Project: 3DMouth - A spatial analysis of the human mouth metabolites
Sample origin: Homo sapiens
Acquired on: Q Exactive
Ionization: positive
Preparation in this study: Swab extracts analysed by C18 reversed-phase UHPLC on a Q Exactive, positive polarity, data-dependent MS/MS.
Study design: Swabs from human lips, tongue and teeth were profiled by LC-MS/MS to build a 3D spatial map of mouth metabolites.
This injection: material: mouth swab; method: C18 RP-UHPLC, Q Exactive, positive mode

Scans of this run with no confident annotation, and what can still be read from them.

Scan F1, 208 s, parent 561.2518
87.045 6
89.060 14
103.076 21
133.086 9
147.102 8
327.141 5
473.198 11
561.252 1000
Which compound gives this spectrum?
C24H42NaO13+; most likely C24H42O13 as [M+Na]+. No structure assigned. Another ion of the same compound would help confirm this.
Annotated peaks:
- 87.045 = C4H7O2+
- 89.060 = C4H9O2+
- 103.076 = C5H11O2+
- 147.102 = C7H15O3+
- 327.141 = C14H24NaO7+
- 561.252 = C24H42NaO13+ (precursor)

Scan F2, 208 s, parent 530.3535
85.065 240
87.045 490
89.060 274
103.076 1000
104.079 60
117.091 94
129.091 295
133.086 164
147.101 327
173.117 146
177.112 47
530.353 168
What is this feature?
Tentatively C=CCOCCOCCOCCOCCOCCOCCOCCOCCOCCOCCOC (C24H48O11, [M+NH4]+).
Annotated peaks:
- 85.065 = C5H9O+
- 87.045 = C4H7O2+
- 89.060 = C4H9O2+
- 103.076 = C5H11O2+
- 117.091 = C6H13O2+
- 129.091 = C7H13O2+
- 147.101 = C7H15O3+
- 173.117 = C9H17O3+
- 177.112 = C8H17O4+
- 530.353 = C24H52NO11+ (precursor)
Possible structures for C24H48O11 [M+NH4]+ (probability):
- C=CCOCCOCCOCCOCCOCCOCCOCCOCCOCCOCCOC (53%)
- C=COCCCOCCOCCOCCOCCOCCOCCOCCOCCOCCOC (3%)
- not listed (44%)

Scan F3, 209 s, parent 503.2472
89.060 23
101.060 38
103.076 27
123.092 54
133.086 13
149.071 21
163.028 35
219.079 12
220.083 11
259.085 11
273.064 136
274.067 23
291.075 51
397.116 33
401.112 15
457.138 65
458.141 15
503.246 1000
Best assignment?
C22H40NaO11+; most likely C22H40O11 as [M+Na]+. No structure assigned. Another ion of the same compound would help confirm this.
Annotated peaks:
- 89.060 = C4H9O2+
- 101.060 = C5H9O2+
- 103.076 = C5H11O2+
- 259.085 = C11H15O7+
- 273.064 = C11H13O8+
- 291.075 = C11H15O9+
- 503.246 = C22H40NaO11+ (precursor)

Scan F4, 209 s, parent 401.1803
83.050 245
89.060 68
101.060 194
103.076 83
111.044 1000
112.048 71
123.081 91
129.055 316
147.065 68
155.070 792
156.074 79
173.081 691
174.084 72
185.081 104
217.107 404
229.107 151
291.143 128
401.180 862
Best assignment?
Likely magnesium adduct ion: MgC13H33N2O8S+.

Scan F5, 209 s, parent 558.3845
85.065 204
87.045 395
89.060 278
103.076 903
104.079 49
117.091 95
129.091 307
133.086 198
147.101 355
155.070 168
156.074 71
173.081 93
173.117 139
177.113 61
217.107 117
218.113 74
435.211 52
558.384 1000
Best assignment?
C26H56NO11+; most likely C26H52O11 as [M+NH4]+. No structure assigned. A better scan would help confirm this.
Annotated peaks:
- 85.065 = C5H9O+
- 87.045 = C4H7O2+
- 89.060 = C4H9O2+
- 103.076 = C5H11O2+
- 117.091 = C6H13O2+
- 129.091 = C7H13O2+
- 147.101 = C7H15O3+
- 173.117 = C9H17O3+
- 177.113 = C8H17O4+
- 217.107 = C10H17O5+
- 558.384 = C26H56NO11+ (precursor)
Possible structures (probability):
- COCCOCCOCCOCCOCCOCCOCCOCCOCCCCC(=O)OC(C)(C)C as [M+NH4]+ (in silico) (6%)
- CCCNCCOCCOCCOCCOCCOCCOCCOCCOCCOCCOCCOC as [M+H]+ (5%)
- not listed (89%)

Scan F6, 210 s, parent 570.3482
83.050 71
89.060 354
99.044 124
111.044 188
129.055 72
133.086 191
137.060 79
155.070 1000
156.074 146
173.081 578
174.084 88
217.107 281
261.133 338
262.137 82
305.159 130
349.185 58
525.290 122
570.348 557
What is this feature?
Losses from the precursor: C2H7N to 525.290. Low-mass fragments fit 89.060 C4H9O2+. Possible markers: 89.060 (polyethylene glycol unit). Formula candidates: C26H52NO12+ 0.31. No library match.

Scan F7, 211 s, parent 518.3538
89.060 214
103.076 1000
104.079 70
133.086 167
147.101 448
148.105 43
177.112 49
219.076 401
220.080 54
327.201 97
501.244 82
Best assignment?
Tentative composition C23H52NO11+.
Annotated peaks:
- 89.060 = C4H9O2+
- 103.076 = C5H11O2+
- 147.101 = C7H15O3+
- 177.112 = C8H17O4+
- 327.201 = C14H31O8+ (C9H21NO3 lost)

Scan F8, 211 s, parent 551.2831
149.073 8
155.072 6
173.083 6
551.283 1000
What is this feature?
C24H48KO11+; most likely C24H48O11 as [M+K]+. No structure assigned. Another ion of the same compound would help confirm this.
Annotated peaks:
- 149.073 = C8H14K+
- 551.283 = C24H48KO11+ (precursor)

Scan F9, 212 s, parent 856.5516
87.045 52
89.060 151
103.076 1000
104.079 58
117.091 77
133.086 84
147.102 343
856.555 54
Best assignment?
Tentatively COCCOCCOCCOCCOCCOCCOCCOCCOCCOCCOCCOCCOCCOCCOCCOCCOCCOCCOC (C38H78O19, [M+NH4]+). Likely class: Organooxygen compounds.
Annotated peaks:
- 87.045 = C4H7O2+
- 89.060 = C4H9O2+
- 103.076 = C5H11O2+
- 117.091 = C6H13O2+
- 147.102 = C7H15O3+
- 856.555 = C38H82NO19+ (precursor)
Possible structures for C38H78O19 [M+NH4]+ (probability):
- COCCOCCOCCOCCOCCOCCOCCOCCOCCOCCOCCOCCOCCOCCOCCOCCOCCOCCOC (66%)
- not listed (34%)

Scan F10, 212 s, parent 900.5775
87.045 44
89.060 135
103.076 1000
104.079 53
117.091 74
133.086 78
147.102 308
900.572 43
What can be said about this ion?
C40H86NO20+; most likely C40H82O20 as [M+NH4]+. No structure assigned.
Annotated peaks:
- 87.045 = C4H7O2+
- 89.060 = C4H9O2+
- 103.076 = C5H11O2+
- 117.091 = C6H13O2+
- 147.102 = C7H15O3+
- 900.572 = C40H86NO20+ (precursor)
Possible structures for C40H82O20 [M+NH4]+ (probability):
- COCCOCCOCCOCCOCCOCCOCCOCCOCCOCCOCCOCCOCCOCCOCCOCCOCCOCCOCCOC (in silico) (17%)
- not listed (83%)

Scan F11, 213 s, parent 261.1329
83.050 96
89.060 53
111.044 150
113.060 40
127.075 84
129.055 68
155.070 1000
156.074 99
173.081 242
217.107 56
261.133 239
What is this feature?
Tentative composition C12H21O6+. May be an in-source fragment.
Annotated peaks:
- 83.050 = C5H7O+ (C7H14O5 lost)
- 89.060 = C4H9O2+ (C8H12O4 lost)
- 111.044 = C6H7O2+ (C6H14O4 lost)
- 113.060 = C6H9O2+ (C6H12O4 lost)
- 127.075 = C7H11O2+ (C5H10O4 lost)
- 129.055 = C6H9O3+ (C6H12O3 lost)
- 217.107 = C10H17O5+ (C2H4O lost)
- 261.133 = C12H21O6+ (precursor)

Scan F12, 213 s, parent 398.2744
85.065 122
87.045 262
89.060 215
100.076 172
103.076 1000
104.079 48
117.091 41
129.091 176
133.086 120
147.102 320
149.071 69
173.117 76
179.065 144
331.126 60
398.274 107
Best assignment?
Tentatively C=CCOCCOCCOCCOCCOCCOCCOCCOC (C18H36O8, [M+NH4]+).
Annotated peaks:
- 85.065 = C5H9O+
- 87.045 = C4H7O2+
- 89.060 = C4H9O2+
- 103.076 = C5H11O2+
- 117.091 = C6H13O2+
- 129.091 = C7H13O2+
- 147.102 = C7H15O3+
- 173.117 = C9H17O3+
- 398.274 = C18H40NO8+ (precursor)
Possible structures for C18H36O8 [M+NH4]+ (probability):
- C=CCOCCOCCOCCOCCOCCOCCOCCOC (67%)
- not listed (33%)

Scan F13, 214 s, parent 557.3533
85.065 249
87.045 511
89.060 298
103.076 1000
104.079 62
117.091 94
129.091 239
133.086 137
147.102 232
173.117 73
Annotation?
Tentatively C=CCOCCOCCOCCOCCOCCOCCOCCOCCOCCOCCOCCOC (C26H52O12, [M+H]+).
Annotated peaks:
- 85.065 = C5H9O+
- 87.045 = C4H7O2+
- 89.060 = C4H9O2+
- 103.076 = C5H11O2+
- 117.091 = C6H13O2+
- 129.091 = C7H13O2+
- 147.102 = C7H15O3+
- 173.117 = C9H17O3+
Possible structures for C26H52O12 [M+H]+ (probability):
- C=CCOCCOCCOCCOCCOCCOCCOCCOCCOCCOCCOCCOC (61%)
- COCCOCCOCCOCCOCCOCCOCCOCCOCCOCCOC1CCCCO1 (6%)
- C=COCCCOCCOCCOCCOCCOCCOCCOCCOCCOCCOCCOC (3%)
- not listed (30%)

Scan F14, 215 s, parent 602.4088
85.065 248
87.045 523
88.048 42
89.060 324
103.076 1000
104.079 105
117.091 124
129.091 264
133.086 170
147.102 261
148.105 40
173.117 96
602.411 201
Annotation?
Tentative composition C28H60NO12+.
Annotated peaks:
- 85.065 = C5H9O+
- 87.045 = C4H7O2+
- 89.060 = C4H9O2+
- 103.076 = C5H11O2+
- 117.091 = C6H13O2+
- 129.091 = C7H13O2+
- 147.102 = C7H15O3+
- 173.117 = C9H17O3+
- 602.411 = C28H60NO12+ (precursor)
Possible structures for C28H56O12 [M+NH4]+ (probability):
- C=CCOCCOCCOCCOCCOCCOCCOCCOCCOCCOCCOCCOC(C)C (11%)
- not listed (89%)

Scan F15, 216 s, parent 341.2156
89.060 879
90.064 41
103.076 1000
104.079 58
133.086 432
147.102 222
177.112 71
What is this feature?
Tentatively COCCOCCOCCOCCOCCOCCOCCO or a related isomer (C15H32O8, [M+H]+). Likely class: Organooxygen compounds.
Annotated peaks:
- 89.060 = C4H9O2+
- 103.076 = C5H11O2+
- 147.102 = C7H15O3+ (C8H18O5 lost)
- 177.112 = C8H17O4+ (C7H16O4 lost)
Possible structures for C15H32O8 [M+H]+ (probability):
- COCCOCCOCCOCCOCCOCCOCCO (50%)
- not listed (50%)

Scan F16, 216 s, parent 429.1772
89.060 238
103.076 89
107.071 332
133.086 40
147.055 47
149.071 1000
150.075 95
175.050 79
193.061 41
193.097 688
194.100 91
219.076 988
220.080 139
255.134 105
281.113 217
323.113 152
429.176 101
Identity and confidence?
Tentative composition C21H25N4O6+.
Annotated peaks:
- 103.076 = C5H11O2+
- 107.071 = C4H11O3+
- 147.055 = C8H7N2O+
- 149.071 = C8H9N2O+
- 175.050 = C9H7N2O2+
- 193.061 = C9H9N2O3+
- 193.097 = C10H13N2O2+
- 219.076 = C11H11N2O3+
- 281.113 = C13H17N2O5+ (C8H8N2O lost)
- 323.113 = C17H15N4O3+ (C4H10O3 lost)
- 429.176 = C21H25N4O6+ (precursor)
Possible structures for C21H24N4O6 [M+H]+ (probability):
- Cc1ccc(NC(=O)Nc2ccc(C)c(NC(=O)OCCOCCO)c2)cc1N=C=O (in silico) (14%)
- not listed (86%)

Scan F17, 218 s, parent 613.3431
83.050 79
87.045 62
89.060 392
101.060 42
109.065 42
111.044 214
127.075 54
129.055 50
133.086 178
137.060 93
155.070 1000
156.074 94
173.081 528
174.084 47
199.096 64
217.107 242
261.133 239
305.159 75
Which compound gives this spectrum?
Tentative composition C28H53O14+.
Annotated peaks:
- 83.050 = C5H7O+
- 87.045 = C4H7O2+
- 89.060 = C4H9O2+
- 101.060 = C5H9O2+
- 109.065 = C7H9O+
- 111.044 = C6H7O2+
- 127.075 = C7H11O2+
- 129.055 = C6H9O3+
- 137.060 = C8H9O2+
- 199.096 = C10H15O4+
- 217.107 = C10H17O5+
- 261.133 = C12H21O6+
- 305.159 = C14H25O7+

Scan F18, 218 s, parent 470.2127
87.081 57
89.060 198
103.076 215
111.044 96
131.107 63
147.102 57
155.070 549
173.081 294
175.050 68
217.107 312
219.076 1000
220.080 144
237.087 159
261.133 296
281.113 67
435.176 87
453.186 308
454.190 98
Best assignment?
Losses from the precursor: NH3 to 453.186. Low-mass fragments fit 89.060 C4H9O2+. Possible markers: 89.060 (polyethylene glycol unit). Formula candidates: C25H32N3O4S+ 0.45; C19H33N3NaO9+ 0.14. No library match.

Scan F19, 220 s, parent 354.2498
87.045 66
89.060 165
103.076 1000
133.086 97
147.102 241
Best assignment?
C16H36NO7+; most likely C16H32O7 as [M+NH4]+. No structure assigned. Likely class: Organooxygen compounds.
Annotated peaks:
- 87.045 = C4H7O2+
- 89.060 = C4H9O2+
- 103.076 = C5H11O2+
- 147.102 = C7H15O3+

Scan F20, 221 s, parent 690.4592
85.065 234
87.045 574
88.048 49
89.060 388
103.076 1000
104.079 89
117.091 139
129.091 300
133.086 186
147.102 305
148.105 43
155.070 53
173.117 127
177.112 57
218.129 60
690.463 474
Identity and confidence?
Tentative composition C32H68NO14+.
Annotated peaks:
- 85.065 = C5H9O+
- 87.045 = C4H7O2+
- 89.060 = C4H9O2+
- 103.076 = C5H11O2+
- 117.091 = C6H13O2+
- 129.091 = C7H13O2+
- 147.102 = C7H15O3+
- 173.117 = C9H17O3+
- 177.112 = C8H17O4+
- 690.463 = C32H68NO14+ (precursor)

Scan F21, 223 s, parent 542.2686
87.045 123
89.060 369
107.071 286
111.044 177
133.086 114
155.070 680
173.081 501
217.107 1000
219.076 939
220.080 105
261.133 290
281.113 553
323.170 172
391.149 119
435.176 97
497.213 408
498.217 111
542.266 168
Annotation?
Losses from the precursor: C2H7N to 497.213. Low-mass fragments fit 89.060 C4H9O2+, 87.045 C4H7O2+. Possible markers: 89.060 (polyethylene glycol unit). Formula: undetermined. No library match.

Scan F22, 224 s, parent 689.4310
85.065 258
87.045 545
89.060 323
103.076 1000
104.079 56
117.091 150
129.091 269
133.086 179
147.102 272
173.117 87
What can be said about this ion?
Tentative composition C32H65O15+.
Annotated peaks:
- 85.065 = C5H9O+
- 87.045 = C4H7O2+
- 89.060 = C4H9O2+
- 103.076 = C5H11O2+
- 117.091 = C6H13O2+
- 129.091 = C7H13O2+
- 147.102 = C7H15O3+
- 173.117 = C9H17O3+

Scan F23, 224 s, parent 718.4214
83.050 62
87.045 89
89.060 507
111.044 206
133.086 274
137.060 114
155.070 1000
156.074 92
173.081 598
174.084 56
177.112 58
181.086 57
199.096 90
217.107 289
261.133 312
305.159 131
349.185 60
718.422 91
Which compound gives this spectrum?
C32H64NO16+; most likely C32H60O16 as [M+NH4]+. No structure assigned.
Annotated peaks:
- 83.050 = C5H7O+
- 87.045 = C4H7O2+
- 89.060 = C4H9O2+
- 111.044 = C6H7O2+
- 137.060 = C8H9O2+
- 177.112 = C8H17O4+
- 181.086 = C10H13O3+
- 199.096 = C10H15O4+
- 217.107 = C10H17O5+
- 261.133 = C12H21O6+
- 305.159 = C14H25O7+
- 349.185 = C16H29O8+
- 718.422 = C32H64NO16+ (precursor)

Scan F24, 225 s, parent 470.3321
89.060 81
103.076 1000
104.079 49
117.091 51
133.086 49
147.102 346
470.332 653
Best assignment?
Tentative composition C22H48NO9+. Another ion of the same compound would help confirm this.
Annotated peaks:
- 89.060 = C4H9O2+
- 103.076 = C5H11O2+
- 117.091 = C6H13O2+
- 147.102 = C7H15O3+
- 470.332 = C22H48NO9+ (precursor)

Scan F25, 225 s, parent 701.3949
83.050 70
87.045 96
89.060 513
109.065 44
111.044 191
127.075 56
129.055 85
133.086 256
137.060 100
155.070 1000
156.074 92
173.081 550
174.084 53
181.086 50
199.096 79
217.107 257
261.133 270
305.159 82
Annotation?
Tentative composition C32H61O16+.
Annotated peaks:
- 83.050 = C5H7O+
- 87.045 = C4H7O2+
- 89.060 = C4H9O2+
- 109.065 = C7H9O+
- 111.044 = C6H7O2+
- 127.075 = C7H11O2+
- 129.055 = C6H9O3+
- 137.060 = C8H9O2+
- 181.086 = C10H13O3+
- 199.096 = C10H15O4+
- 217.107 = C10H17O5+
- 261.133 = C12H21O6+
- 305.159 = C14H25O7+
